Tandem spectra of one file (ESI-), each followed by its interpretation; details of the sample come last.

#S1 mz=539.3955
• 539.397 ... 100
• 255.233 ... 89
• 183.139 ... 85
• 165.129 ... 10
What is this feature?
Ion formula probably C31H55O7-.
Annotated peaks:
165.129 C11H17O-
183.139 C11H19O2-
255.233 C16H31O2-
539.397 precursor

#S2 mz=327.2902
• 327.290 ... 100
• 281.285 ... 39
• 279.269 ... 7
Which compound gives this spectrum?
Ion formula C20H39O3-; adduct and structure open.
Annotated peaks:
279.269 C19H35O- (loss of CH4O2)
281.285 C19H37O- (loss of CH2O2)
327.290 precursor

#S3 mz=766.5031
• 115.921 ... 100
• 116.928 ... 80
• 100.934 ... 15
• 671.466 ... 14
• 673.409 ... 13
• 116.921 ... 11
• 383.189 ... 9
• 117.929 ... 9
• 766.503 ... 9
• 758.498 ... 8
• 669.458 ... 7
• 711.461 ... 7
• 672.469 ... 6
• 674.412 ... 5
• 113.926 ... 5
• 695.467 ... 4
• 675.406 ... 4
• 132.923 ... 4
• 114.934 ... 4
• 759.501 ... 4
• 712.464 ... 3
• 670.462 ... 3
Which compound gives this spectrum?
Ion formula probably C42H73NO9P-. This scan alone may not settle the call. Some main peaks are unassigned, so the spectrum may be mixed.

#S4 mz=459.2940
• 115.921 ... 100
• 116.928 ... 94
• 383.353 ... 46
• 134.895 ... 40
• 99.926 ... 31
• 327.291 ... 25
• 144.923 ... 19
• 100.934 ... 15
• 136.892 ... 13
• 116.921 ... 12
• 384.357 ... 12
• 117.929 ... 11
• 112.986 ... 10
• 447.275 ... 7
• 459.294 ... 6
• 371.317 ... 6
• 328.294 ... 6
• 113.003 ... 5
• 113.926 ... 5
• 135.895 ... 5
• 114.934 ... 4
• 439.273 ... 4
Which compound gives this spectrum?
Ion formula C28H43O3S-; adduct and structure open. This scan alone may not settle the call. Some main peaks are unassigned, so the spectrum may be mixed.

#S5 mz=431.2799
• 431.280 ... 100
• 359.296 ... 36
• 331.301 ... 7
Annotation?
Ion C26H39O5-, likely [M-H]- of C26H40O5; structure open.
Annotated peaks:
331.301 C23H39O- (loss of C3O4)
359.296 C24H39O2- (loss of C2O3)
431.280 precursor

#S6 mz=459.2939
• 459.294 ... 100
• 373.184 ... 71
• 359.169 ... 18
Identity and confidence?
Ion formula C28H43O3S-; adduct and structure open. Class: Naphthalenes.
Annotated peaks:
359.169 C21H27O3S-
373.184 C22H29O3S- (loss of C6H14)
459.294 precursor

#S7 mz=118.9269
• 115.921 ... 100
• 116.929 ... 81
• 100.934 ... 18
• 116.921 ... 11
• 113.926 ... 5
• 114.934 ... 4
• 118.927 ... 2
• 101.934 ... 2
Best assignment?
Likely inorganic or metal-containing ion.

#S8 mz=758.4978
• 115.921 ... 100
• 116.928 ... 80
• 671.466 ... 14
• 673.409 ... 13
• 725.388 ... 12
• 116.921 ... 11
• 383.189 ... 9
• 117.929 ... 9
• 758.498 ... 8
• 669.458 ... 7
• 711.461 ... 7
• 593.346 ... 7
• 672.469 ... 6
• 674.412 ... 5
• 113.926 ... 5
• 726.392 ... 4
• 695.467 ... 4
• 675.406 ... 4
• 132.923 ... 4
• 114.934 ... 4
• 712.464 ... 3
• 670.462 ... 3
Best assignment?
Ion formula probably C40H73NO10P-. Some main peaks are unassigned, so the spectrum may be mixed.

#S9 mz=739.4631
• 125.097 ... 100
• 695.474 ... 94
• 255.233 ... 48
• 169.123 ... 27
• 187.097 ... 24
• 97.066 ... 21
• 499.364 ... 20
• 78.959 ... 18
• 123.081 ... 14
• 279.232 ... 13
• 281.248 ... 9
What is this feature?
Ion formula probably C40H67O12-.
Annotated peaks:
97.066 C6H9O-
123.081 C8H11O-
125.097 C8H13O-
169.123 C10H17O2-
187.097 C9H15O4-
255.233 C16H31O2-
279.232 C18H31O2-
281.248 C18H33O2-
499.364 C28H51O7-
695.474 C39H67O10- (loss of CO2)

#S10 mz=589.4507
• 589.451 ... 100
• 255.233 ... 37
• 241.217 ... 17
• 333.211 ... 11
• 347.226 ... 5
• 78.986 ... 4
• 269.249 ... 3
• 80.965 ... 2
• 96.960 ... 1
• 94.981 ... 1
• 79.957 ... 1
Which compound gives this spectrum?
Candidate ion formulas, none certain: C35H62N2O3P-, score 0.62; C33H65O6S-, score 0.37. Top candidate: [M-H]- of C35H63N2O3P. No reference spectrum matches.

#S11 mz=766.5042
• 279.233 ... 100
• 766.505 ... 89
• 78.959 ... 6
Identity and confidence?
Tentatively the lipid PS O-36:5 (C42H74NO9P, [M-H]-).
Annotated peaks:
78.959 O3P-
279.233 C18H31O2-
766.505 precursor

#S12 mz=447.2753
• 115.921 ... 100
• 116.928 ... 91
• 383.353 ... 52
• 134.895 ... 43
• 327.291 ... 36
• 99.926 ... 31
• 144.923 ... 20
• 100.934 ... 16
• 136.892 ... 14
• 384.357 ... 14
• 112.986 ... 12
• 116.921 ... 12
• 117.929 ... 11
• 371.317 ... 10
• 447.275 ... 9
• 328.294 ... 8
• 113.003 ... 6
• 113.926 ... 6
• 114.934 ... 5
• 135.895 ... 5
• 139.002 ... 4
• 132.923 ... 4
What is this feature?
Ion formula C26H39O6-; adduct and structure open. This scan alone may not settle the call. Some main peaks are unassigned, so the spectrum may be mixed.

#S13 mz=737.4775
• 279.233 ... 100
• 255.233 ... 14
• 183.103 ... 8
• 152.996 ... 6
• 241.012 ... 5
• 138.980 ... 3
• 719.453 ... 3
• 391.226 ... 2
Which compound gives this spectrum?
Tentatively the lipid PA 38:5;O (C41H71O9P, [M-H]-).
Annotated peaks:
152.996 C3H6O5P-
183.103 C10H15O3-
241.012 C6H10O8P-
255.233 C16H31O2-
279.233 C18H31O2-

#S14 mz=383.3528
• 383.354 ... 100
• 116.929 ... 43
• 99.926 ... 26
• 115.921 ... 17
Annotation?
Ion formula C24H47O3-; adduct and structure open. May be an in-source fragment.

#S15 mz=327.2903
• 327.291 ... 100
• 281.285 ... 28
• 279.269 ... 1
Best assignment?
Ion formula C20H39O3-; adduct and structure open.
Annotated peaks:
281.285 C19H37O- (loss of CH2O2)
327.291 precursor
